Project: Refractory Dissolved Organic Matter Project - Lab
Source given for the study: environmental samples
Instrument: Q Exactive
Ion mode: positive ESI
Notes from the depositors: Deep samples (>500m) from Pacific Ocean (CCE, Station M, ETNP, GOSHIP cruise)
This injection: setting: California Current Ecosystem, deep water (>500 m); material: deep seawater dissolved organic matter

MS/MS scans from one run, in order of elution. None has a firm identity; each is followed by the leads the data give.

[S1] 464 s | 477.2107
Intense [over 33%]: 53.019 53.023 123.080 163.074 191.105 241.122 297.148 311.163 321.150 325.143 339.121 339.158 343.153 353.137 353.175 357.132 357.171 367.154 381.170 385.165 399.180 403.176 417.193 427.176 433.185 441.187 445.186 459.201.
Likely formula C25H32O9 ([M+H]+, ion C25H33O9+).
Peak formulas, by exact mass: 123.080 C8H11O+; 163.074 C10H11O2+; 191.105 C12H15O2+; 241.122 C16H17O2+; 297.148 C19H21O3+; 311.163 C20H23O3+; 325.143 C20H21O4+; 339.158 C21H23O4+; 343.153 C20H23O5+; 353.175 C22H25O4+; 357.132 C20H21O6+; 367.154 C22H23O5+; 381.170 C23H25O5+; 385.165 C22H25O6+; 399.180 C23H27O6+; 433.185 C23H29O8+; 459.201 C25H31O8+

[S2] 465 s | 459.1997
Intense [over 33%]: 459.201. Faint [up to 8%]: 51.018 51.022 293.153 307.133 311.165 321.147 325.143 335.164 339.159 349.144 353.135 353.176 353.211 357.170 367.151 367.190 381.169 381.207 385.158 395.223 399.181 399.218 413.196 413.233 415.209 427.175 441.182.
Tentative composition C25H31O8+. Another ion of the same compound would help confirm this.
Peak formulas, by exact mass: 51.022 C4H3+; 293.153 C20H21O2+; 307.133 C20H19O3+; 321.147 C21H21O3+; 325.143 C20H21O4+; 335.164 C22H23O3+; 339.159 C21H23O4+; 353.211 C23H29O3+; 367.151 C22H23O5+; 367.190 C23H27O4+; 381.169 C23H25O5+; 413.196 C24H29O6+; 415.209 C24H31O6+; 427.175 C24H27O7+; 459.201 C25H31O8+ precursor

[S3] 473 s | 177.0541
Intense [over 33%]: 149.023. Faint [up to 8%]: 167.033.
Tentatively Monoethyl phthalate, CCOC(=O)c1ccccc1C(=O)O (C10H10O4, [M+H-H2O]+).
Ranked candidates for C10H10O4 [M+H-H2O]+: Monoethyl phthalate, CCOC(=O)c1ccccc1C(=O)O (0.57); not listed (0.43)
Peak formulas, by exact mass: 149.023 C8H5O3+
